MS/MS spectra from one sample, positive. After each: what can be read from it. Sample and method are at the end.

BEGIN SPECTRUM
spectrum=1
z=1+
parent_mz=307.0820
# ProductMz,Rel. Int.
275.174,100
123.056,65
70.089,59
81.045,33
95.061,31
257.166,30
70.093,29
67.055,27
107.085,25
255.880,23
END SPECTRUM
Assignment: Ion formula probably C16H11N4O3+. The call may need more than this one scan. It comes off at 275 s.

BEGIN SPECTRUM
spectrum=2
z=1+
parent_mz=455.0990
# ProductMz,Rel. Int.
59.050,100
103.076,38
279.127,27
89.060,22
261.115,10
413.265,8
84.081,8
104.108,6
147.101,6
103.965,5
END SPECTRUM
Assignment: By mass alone: 104.108 C5H14NO+, 89.060 C4H9O2+, 84.081 C5H10N+, 59.050 C3H7O+. It comes off at 276 s.

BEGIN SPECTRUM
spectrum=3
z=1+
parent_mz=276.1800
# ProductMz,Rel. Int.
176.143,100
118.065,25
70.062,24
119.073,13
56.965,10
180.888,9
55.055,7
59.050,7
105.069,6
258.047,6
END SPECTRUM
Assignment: Ion formula probably C13H26NO5+. A better scan would help confirm this. (p = 0.81). It comes off at 277 s.
Annotated peaks: 176.143 C12H18N+; 118.065 C8H8N+; 105.069 C8H9+; 59.050 C3H7O+; 55.055 C4H7+

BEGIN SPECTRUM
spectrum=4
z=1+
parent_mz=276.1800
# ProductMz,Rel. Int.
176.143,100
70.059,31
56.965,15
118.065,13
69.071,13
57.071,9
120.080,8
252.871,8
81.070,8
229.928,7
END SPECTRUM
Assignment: Ion formula probably C13H26NO5+. A better scan would help confirm this. (p = 0.84). It comes off at 278 s.
Annotated peaks: 176.143 C12H18N+; 120.080 C8H10N+; 118.065 C8H8N+; 81.070 C6H9+; 69.071 C5H9+; 57.071 C4H9+

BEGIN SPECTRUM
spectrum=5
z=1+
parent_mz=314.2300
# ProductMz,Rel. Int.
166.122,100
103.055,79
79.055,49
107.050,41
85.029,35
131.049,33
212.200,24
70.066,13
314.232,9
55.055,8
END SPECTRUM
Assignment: Ion formula probably C17H32NO4+. Class: Fatty Acyls. A better scan would help confirm this. (p = 0.89). It comes off at 279 s.
Annotated peaks: 314.232 precursor; 212.200 C13H26NO+; 166.122 C10H16NO+; 131.049 C9H7O+; 107.050 C7H7O+; 103.055 C8H7+; 85.029 C4H5O2+; 79.055 C6H7+; 70.066 C4H8N+; 55.055 C4H7+

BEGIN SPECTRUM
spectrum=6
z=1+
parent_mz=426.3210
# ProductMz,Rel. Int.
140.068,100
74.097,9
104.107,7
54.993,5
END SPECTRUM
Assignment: Ion formula probably C24H44NO5+. A better scan would help confirm this. Some main peaks are unassigned, so the spectrum may be mixed. It comes off at 280 s.

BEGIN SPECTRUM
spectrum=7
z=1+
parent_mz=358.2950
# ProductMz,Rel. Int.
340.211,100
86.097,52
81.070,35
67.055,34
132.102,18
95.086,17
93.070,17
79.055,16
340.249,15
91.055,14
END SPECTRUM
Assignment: Ion formula probably C20H40NO4+. A better scan would help confirm this. (p = 0.83). It comes off at 280 s.
Annotated peaks: 132.102 C6H14NO2+; 95.086 C7H11+; 93.070 C7H9+; 91.055 C7H7+; 86.097 C5H12N+; 81.070 C6H9+; 79.055 C6H7+; 67.055 C5H7+

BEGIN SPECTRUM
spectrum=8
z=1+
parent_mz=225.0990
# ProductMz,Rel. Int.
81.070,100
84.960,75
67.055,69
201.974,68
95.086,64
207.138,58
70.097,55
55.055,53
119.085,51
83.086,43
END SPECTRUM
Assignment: By mass alone: 95.086 C7H11+, 83.086 C6H11+, 81.070 C6H9+, 67.055 C5H7+, 55.055 C4H7+. It comes off at 281 s.

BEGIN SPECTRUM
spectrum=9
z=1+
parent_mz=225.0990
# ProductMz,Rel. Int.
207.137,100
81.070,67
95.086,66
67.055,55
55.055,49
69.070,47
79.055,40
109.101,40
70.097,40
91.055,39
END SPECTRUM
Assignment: By mass alone: 95.086 C7H11+, 91.055 C7H7+, 81.070 C6H9+, 79.055 C6H7+, 69.070 C5H9+, 67.055 C5H7+, 55.055 C4H7+. It comes off at 283 s.

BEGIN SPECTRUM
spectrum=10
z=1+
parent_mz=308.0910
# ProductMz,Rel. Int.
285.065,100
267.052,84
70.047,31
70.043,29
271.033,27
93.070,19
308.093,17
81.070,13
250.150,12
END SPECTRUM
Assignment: By mass alone: 93.070 C7H9+, 81.070 C6H9+. It comes off at 283 s.

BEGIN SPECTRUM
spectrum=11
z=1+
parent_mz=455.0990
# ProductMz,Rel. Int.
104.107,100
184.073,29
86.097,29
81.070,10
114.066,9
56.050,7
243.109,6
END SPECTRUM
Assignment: By mass alone: 104.107 C5H14NO+, 86.097 C5H12N+, 81.070 C6H9+, 56.050 C3H6N+. It comes off at 285 s.

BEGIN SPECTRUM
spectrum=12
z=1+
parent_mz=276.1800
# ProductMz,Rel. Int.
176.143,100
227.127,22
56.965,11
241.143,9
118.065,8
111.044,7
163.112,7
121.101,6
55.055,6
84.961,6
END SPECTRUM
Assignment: Ion formula probably C13H26NO5+. A better scan would help confirm this. (p = 0.86). It comes off at 286 s.
Annotated peaks: 241.143 C13H21O4+ (H2O + NH3 lost); 227.127 C12H19O4+ (CH7NO lost); 176.143 C12H18N+; 163.112 C11H15O+; 121.101 C9H13+; 118.065 C8H8N+; 111.044 C6H7O2+; 55.055 C4H7+

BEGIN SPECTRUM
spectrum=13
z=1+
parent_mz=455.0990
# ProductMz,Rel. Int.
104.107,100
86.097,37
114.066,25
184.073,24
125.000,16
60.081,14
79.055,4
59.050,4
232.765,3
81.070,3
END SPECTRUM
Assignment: By mass alone: 104.107 C5H14NO+, 86.097 C5H12N+, 60.081 C3H10N+. It comes off at 286 s.

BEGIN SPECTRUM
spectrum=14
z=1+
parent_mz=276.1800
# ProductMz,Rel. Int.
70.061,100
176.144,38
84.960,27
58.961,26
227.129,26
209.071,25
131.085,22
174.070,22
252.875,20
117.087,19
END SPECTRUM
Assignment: Ion formula probably C13H26NO5+. A better scan would help confirm this. Some main peaks are unassigned, so the spectrum may be mixed. It comes off at 287 s.

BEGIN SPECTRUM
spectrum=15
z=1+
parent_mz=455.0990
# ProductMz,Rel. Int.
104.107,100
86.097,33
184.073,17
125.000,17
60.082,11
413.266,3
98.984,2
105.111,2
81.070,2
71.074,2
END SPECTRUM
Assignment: By mass alone: 104.107 C5H14NO+, 86.097 C5H12N+, 60.082 C3H10N+. It comes off at 288 s.

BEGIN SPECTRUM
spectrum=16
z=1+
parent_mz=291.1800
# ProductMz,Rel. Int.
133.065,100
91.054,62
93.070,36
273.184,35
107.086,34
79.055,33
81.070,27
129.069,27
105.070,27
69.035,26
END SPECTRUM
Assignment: Ion C14H27O6+, likely [M+H]+ of C14H26O6; structure open. A better scan would help confirm this. (p = 0.89). It comes off at 289 s.
Annotated peaks: 133.065 C9H9O+; 129.069 C10H9+; 107.086 C8H11+; 105.070 C8H9+; 93.070 C7H9+; 91.054 C7H7+; 81.070 C6H9+; 79.055 C6H7+; 69.035 C4H5O+
Possible structures for C14H26O6 [M+H]+ (probability): 6-[2-(2-butoxyethoxy)ethoxy]-6-oxohexanoic acid, CCCCOCCOCCOC(=O)CCCCC(=O)O, p=38%; none of these, p=62%

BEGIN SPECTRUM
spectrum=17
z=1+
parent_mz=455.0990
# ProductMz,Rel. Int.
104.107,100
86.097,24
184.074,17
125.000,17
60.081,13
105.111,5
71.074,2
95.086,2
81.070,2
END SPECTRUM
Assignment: By mass alone: 104.107 C5H14NO+, 86.097 C5H12N+, 60.081 C3H10N+. It comes off at 289 s.

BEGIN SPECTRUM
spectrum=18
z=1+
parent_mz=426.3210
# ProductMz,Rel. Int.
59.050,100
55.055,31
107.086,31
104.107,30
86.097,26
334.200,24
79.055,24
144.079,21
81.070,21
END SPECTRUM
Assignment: Ion formula probably C24H44NO5+. A better scan would help confirm this. (p = 0.83). It comes off at 290 s.
Annotated peaks: 107.086 C8H11+; 104.107 C5H14NO+; 86.097 C5H12N+; 81.070 C6H9+; 79.055 C6H7+; 59.050 C3H7O+; 55.055 C4H7+
Possible structures for C24H40O5 [M+NH4]+ (probability): Muricholic acid, CC(CCC(=O)O)C1CCC2C3C(O)C(O)C4CC(O)CCC4(C)C3CCC12C, p=10%; none of these, p=90%

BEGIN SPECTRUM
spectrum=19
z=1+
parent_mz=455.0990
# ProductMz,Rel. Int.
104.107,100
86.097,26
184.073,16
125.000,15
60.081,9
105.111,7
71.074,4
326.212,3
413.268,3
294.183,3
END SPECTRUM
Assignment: By mass alone: 104.107 C5H14NO+, 86.097 C5H12N+, 60.081 C3H10N+. It comes off at 291 s.

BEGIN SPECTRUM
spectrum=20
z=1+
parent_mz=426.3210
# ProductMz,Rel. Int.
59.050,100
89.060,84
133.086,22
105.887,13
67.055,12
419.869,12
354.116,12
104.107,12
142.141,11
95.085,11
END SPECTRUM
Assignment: Ion formula probably C24H44NO5+. (p = 0.69). It comes off at 291 s.
Annotated peaks: 104.107 C5H14NO+; 95.085 C7H11+; 67.055 C5H7+; 59.050 C3H7O+

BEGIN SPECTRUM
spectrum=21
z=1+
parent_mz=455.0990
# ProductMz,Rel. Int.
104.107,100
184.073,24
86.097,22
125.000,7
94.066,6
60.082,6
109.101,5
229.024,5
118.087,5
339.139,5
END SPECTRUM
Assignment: By mass alone: 104.107 C5H14NO+, 94.066 C6H8N+, 86.097 C5H12N+, 60.082 C3H10N+. It comes off at 292 s.

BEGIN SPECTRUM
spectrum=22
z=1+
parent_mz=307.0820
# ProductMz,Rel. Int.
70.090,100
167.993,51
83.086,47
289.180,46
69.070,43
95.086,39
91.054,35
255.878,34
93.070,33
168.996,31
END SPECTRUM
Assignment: By mass alone: 95.086 C7H11+, 93.070 C7H9+, 91.054 C7H7+, 83.086 C6H11+, 69.070 C5H9+. It comes off at 292 s.

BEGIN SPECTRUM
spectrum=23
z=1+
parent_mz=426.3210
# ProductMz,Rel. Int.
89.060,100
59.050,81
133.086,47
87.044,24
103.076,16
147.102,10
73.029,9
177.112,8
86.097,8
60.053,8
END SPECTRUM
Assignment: Ion formula probably C24H44NO5+. (p = 0.70). It comes off at 293 s.
Annotated peaks: 147.102 C7H15O3+; 103.076 C5H11O2+; 87.044 C4H7O2+; 86.097 C5H12N+; 73.029 C3H5O2+; 59.050 C3H7O+

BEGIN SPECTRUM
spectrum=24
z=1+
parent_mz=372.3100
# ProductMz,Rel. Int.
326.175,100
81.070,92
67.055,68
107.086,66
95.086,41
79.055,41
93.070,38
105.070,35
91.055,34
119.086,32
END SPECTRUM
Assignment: Composition C21H42NO4+; not identified further. (p = 0.97). It comes off at 293 s.
Annotated peaks: 119.086 C9H11+; 107.086 C8H11+; 105.070 C8H9+; 95.086 C7H11+; 93.070 C7H9+; 91.055 C7H7+; 81.070 C6H9+; 79.055 C6H7+; 67.055 C5H7+

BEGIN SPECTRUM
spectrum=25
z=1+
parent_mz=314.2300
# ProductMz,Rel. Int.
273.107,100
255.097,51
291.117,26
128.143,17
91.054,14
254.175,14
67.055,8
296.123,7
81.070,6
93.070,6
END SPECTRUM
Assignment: Ion formula probably C17H32NO4+. A better scan would help confirm this. Some main peaks are unassigned, so the spectrum may be mixed. It comes off at 293 s.

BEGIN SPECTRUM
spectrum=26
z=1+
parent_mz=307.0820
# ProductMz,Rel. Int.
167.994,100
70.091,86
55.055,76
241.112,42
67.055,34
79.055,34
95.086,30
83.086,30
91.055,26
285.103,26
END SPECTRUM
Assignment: Ion formula probably C16H11N4O3+. The call may need more than this one scan. It comes off at 294 s.

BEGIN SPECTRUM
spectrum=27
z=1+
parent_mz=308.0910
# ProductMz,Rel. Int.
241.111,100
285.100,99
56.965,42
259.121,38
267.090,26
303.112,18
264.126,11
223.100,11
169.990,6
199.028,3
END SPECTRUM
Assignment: Reads as metal adduct ion. (p = 0.63). It comes off at 294 s.

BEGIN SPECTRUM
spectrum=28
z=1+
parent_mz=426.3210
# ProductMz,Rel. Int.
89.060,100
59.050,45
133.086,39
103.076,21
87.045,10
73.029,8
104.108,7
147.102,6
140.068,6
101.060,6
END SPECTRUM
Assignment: Ion formula probably C24H44NO5+. (p = 0.70). It comes off at 294 s.
Annotated peaks: 147.102 C7H15O3+; 104.108 C5H14NO+; 103.076 C5H11O2+; 101.060 C5H9O2+; 87.045 C4H7O2+; 73.029 C3H5O2+; 59.050 C3H7O+

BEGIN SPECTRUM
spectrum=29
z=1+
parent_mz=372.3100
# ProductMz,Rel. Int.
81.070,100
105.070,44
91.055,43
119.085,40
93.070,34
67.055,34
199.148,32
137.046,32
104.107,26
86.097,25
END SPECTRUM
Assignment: Composition C21H42NO4+; not identified further. A better scan would help confirm this. (p = 0.94). It comes off at 294 s.
Annotated peaks: 199.148 C15H19+; 119.085 C9H11+; 105.070 C8H9+; 104.107 C5H14NO+; 93.070 C7H9+; 91.055 C7H7+; 86.097 C5H12N+; 81.070 C6H9+; 67.055 C5H7+

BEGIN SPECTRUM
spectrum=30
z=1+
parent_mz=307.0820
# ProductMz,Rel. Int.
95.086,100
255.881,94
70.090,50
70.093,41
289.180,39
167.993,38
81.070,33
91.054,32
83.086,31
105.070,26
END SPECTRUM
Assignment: Ion formula probably C16H11N4O3+. The call may need more than this one scan. It comes off at 297 s.

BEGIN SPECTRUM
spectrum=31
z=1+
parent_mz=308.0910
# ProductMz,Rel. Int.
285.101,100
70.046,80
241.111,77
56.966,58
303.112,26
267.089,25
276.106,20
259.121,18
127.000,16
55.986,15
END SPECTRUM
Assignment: Reads as metal adduct ion. (p = 0.63). It comes off at 297 s.

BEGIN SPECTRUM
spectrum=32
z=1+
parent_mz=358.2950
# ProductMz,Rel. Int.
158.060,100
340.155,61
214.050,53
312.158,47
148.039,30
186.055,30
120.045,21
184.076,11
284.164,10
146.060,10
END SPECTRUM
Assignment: Ion formula probably C20H40NO4+. A better scan would help confirm this. It comes off at 297 s.

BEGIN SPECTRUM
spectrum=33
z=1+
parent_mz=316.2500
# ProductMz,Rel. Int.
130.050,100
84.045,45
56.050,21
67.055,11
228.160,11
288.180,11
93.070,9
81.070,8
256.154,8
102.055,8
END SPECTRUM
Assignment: Ion formula probably C17H34NO4+. A better scan would help confirm this. (p = 0.74). It comes off at 298 s.
Annotated peaks: 228.160 C12H22NO3+ (C5H12O lost); 130.050 C5H8NO3+; 102.055 C4H8NO2+; 93.070 C7H9+; 84.045 C4H6NO+; 81.070 C6H9+; 67.055 C5H7+; 56.050 C3H6N+

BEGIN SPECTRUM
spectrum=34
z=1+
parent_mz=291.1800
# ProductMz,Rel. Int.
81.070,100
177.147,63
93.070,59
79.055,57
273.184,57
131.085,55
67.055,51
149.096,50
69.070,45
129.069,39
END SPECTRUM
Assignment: Ion C14H27O6+, likely [M+H]+ of C14H26O6; structure open. A better scan would help confirm this. (p = 0.91). It comes off at 298 s.
Annotated peaks: 149.096 C10H13O+; 131.085 C10H11+; 129.069 C10H9+; 93.070 C7H9+; 81.070 C6H9+; 79.055 C6H7+; 69.070 C5H9+; 67.055 C5H7+
Possible structures for C14H26O6 [M+H]+ (probability): 6-[2-(2-butoxyethoxy)ethoxy]-6-oxohexanoic acid, CCCCOCCOCCOC(=O)CCCCC(=O)O, p=42%; none of these, p=58%

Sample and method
Species: Papio
MS platform: Q Exactive
Study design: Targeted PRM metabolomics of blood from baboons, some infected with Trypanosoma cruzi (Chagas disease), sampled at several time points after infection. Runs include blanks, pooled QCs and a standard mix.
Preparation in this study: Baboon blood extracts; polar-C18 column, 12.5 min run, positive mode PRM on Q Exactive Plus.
Sample metadata: method: polar-C18, positive PRM, Q Exactive Plus; material: blood
Title: Massive UTEP BB Pos PRM 04192019
Repository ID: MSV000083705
